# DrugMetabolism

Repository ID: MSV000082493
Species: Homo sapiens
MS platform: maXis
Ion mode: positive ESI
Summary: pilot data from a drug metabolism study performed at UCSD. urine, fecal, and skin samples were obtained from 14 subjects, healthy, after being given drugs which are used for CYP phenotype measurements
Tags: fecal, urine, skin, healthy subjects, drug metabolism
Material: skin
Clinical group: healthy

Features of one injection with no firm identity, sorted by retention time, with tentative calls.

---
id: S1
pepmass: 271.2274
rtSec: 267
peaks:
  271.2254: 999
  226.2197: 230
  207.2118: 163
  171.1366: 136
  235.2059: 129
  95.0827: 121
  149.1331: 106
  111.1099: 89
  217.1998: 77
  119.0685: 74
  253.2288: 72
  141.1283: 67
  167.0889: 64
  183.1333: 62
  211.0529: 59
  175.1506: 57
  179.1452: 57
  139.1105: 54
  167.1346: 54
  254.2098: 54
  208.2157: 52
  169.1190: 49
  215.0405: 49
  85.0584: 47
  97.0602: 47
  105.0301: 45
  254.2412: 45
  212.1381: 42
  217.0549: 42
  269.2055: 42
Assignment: Ion formula probably C16H31O3+. A better scan would help confirm this.

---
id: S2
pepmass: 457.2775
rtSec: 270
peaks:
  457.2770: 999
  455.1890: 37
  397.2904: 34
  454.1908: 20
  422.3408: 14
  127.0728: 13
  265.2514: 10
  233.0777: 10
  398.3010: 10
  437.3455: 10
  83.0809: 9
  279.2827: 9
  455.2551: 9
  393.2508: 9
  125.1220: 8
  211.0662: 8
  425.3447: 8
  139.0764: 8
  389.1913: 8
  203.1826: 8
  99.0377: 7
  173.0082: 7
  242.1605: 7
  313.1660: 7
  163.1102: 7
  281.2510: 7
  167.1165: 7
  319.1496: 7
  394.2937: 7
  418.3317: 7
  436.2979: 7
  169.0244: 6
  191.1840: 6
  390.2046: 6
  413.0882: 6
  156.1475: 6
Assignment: The ion is C22H42NaO8+. This ion alone may not settle the call.

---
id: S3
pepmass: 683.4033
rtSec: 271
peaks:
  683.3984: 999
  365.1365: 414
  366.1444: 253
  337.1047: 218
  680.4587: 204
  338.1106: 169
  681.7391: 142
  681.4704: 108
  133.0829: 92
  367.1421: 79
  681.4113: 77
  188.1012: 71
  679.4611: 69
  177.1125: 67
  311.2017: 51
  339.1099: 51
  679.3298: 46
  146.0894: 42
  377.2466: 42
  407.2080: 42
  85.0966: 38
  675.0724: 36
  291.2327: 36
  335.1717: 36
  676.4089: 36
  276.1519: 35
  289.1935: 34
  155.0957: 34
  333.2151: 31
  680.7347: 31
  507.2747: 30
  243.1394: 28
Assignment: Ion formula probably C42H55N2O6+. This ion alone may not settle the call.
Annotated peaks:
  243.1394 C16H19O2+
  289.1935 C22H25+
  291.2327 C19H31O2+
  311.2017 C21H27O2+
  333.2151 C19H29N2O3+
  335.1717 C21H23N2O2+
  337.1047 C20H17O5+
  365.1365 C22H21O5+
  377.2466 C26H33O2+
  407.2080 C28H27N2O+
  507.2747 C31H39O6+ (C11H16N2 lost)
  683.3984 C42H55N2O6+ precursor

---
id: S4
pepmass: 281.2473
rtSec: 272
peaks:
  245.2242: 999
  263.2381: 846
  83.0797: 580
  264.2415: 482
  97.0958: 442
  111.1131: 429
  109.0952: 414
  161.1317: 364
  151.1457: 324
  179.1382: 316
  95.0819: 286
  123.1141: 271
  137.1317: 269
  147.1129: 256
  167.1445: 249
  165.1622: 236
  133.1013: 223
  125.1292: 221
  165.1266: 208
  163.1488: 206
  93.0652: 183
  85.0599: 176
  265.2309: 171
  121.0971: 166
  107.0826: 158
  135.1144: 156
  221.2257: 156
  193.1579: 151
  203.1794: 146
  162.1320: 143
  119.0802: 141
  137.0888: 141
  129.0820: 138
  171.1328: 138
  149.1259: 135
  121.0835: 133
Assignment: Tentatively the lipid FA 18:2 (C18H32O2, [M+H]+). Some main peaks are unassigned, so the spectrum may be mixed.

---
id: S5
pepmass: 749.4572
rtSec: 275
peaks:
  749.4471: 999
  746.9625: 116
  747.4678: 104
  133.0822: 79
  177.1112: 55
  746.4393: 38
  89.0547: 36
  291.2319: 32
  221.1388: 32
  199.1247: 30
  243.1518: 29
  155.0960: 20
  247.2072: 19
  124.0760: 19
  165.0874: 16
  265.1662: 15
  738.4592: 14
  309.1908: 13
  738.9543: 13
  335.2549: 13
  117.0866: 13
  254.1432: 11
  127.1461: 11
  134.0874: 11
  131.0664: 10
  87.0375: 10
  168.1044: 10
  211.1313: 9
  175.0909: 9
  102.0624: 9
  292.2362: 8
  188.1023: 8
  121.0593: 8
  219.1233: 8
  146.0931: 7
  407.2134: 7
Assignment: Low-mass fragments fit 127.1461 C9H19+. No formula scored well. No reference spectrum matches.

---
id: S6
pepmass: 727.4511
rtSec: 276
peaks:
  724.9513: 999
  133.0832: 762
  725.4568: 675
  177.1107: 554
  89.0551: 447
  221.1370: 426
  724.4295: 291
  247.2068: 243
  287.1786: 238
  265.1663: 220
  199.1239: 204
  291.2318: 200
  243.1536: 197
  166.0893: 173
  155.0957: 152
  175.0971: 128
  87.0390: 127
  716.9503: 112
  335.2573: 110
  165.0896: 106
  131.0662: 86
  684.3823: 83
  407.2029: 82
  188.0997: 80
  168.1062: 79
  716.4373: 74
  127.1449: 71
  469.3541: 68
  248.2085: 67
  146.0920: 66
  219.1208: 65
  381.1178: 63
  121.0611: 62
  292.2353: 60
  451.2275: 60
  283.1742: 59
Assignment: Ion formula probably C37H68NaO12+. The call may need more than this one scan.

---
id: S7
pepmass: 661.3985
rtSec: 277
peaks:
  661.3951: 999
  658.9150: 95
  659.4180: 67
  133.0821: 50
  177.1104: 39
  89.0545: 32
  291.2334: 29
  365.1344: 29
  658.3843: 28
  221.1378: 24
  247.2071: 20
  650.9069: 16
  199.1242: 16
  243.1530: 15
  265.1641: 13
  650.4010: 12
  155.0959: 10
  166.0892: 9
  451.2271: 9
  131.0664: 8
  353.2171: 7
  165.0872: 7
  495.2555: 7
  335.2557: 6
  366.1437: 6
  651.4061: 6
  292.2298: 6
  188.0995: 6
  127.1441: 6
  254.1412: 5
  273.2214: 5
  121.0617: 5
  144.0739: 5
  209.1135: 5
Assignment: Ion formula probably C30H61O15+.

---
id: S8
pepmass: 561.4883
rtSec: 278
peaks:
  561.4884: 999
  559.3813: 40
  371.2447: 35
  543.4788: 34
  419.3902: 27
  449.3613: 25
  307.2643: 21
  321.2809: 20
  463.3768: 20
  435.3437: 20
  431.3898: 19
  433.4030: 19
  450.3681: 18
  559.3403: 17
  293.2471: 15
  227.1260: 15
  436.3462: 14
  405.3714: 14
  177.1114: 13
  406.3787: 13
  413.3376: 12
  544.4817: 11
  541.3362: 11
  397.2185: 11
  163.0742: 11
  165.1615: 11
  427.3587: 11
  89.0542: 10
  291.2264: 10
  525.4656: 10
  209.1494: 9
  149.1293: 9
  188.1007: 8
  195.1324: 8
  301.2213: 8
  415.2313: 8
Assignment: Ion formula probably C36H65O4+. A better scan would help confirm this.
Annotated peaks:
  163.0742 C10H11O2+
  165.1615 C12H21+
  227.1260 C12H19O4+
  293.2471 C19H33O2+
  307.2643 C20H35O2+
  405.3714 C27H49O2+ (C9H16O2 lost)
  419.3902 C28H51O2+ (C8H14O2 lost)
  431.3898 C29H51O2+ (C7H14O2 lost)
  433.4030 C29H53O2+ (C7H12O2 lost)
  435.3437 C27H47O4+ (C9H18 lost)
  449.3613 C28H49O4+ (C8H16 lost)
  463.3768 C29H51O4+ (C7H14 lost)
  525.4656 C36H61O2+ (2 H2O lost)
  543.4788 C36H63O3+ (H2O lost)
  561.4884 C36H65O4+ precursor

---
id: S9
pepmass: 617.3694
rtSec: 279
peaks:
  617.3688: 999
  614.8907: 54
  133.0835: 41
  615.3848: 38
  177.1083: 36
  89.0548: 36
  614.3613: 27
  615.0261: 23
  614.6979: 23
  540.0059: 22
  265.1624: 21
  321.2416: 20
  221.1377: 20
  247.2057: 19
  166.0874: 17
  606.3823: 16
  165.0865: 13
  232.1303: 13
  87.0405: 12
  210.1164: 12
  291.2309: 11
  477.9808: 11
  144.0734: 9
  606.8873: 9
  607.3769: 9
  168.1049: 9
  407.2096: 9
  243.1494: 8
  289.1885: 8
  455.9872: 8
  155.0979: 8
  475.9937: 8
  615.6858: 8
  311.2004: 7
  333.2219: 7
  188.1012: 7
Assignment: Ion formula probably C28H57O14+. A better scan would help confirm this.

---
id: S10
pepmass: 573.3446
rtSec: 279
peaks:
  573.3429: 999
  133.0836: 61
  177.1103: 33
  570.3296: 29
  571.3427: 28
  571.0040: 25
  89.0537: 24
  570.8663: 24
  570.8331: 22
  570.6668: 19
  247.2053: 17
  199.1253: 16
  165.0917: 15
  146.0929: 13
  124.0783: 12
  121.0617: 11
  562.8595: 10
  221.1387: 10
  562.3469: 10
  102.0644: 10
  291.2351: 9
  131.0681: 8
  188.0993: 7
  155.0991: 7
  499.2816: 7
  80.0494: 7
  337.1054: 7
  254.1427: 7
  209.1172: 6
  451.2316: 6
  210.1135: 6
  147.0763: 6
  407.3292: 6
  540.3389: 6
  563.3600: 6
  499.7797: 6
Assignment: Low-mass fragments fit 102.0644 C3H8N3O+, 80.0494 C5H6N+. No formula scored well. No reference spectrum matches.

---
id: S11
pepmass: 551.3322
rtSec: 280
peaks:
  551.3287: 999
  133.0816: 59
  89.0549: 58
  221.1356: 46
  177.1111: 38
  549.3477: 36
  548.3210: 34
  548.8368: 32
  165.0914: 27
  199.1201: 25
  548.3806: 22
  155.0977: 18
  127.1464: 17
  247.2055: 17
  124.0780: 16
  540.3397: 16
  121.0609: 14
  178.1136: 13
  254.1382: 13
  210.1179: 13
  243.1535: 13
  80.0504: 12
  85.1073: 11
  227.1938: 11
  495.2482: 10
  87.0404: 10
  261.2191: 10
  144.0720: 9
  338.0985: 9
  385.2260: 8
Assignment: Low-mass fragments fit 127.1464 C9H19+, 80.0504 C5H6N+. No formula scored well. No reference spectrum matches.

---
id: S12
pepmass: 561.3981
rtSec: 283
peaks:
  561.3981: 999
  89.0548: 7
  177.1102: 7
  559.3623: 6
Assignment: Ion formula probably C28H58NaO9+.

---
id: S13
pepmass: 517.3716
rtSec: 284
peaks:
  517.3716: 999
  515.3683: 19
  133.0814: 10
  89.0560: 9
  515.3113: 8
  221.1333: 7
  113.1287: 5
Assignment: Ion formula probably C26H54NaO8+. A better scan would help confirm this.

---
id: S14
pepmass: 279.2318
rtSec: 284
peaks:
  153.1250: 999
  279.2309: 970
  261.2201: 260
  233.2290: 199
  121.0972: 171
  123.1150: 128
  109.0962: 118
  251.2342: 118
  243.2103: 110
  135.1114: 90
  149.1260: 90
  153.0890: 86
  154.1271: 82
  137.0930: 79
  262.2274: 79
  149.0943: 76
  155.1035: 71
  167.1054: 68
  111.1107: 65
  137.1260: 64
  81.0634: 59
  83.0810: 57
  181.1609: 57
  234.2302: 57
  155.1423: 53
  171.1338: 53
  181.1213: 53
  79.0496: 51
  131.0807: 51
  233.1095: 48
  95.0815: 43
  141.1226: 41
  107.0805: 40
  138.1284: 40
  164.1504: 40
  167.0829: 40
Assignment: Tentatively the lipid FA 18:2;O (C18H32O3, [M+H-H2O]+).
Annotated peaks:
  123.1150 C9H15+ (C9H16O2 lost)
  149.0943 C10H13O+ (C8H18O lost)
  153.0890 C9H13O2+ (C9H18 lost)
  153.1250 C10H17O+ (C8H14O lost)
  155.1423 C10H19O+ (C8H12O lost)
  167.1054 C10H15O2+ (C8H16 lost)
  181.1213 C11H17O2+ (C7H14 lost)
  243.2103 C18H27+ (2 H2O lost)
  251.2342 C17H31O+ (CO lost)
  261.2201 C18H29O+ (H2O lost)
  279.2309 C18H31O2+ precursor

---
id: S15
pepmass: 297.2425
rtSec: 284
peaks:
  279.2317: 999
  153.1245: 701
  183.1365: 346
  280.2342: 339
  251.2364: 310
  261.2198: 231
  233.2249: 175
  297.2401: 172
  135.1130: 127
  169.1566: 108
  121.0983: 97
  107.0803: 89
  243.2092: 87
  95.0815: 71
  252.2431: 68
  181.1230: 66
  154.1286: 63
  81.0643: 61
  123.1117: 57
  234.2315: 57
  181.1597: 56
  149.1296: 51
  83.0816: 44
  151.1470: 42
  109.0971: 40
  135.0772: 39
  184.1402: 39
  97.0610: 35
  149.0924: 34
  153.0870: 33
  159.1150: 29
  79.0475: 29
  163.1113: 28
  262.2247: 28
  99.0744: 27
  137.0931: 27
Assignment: Likely formula C18H32O3 ([M+H]+, ion C18H33O3+).
Annotated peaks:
  151.1470 C11H19+ (C7H14O3 lost)
  169.1566 C11H21O+ (C7H12O2 lost)
  181.1230 C11H17O2+ (C7H16O lost)
  181.1597 C12H21O+ (C6H12O2 lost)
  183.1365 C11H19O2+ (C7H14O lost)
  233.2249 C17H29+ (CH2O2 + H2O lost)
  243.2092 C18H27+ (3 H2O lost)
  251.2364 C17H31O+ (CH2O2 lost)
  261.2198 C18H29O+ (2 H2O lost)
  279.2317 C18H31O2+ (H2O lost)
  297.2401 C18H33O3+ precursor

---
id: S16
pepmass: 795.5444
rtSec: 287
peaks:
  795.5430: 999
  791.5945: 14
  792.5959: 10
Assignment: Ion formula probably C39H80NaO14+. This ion alone may not settle the call.
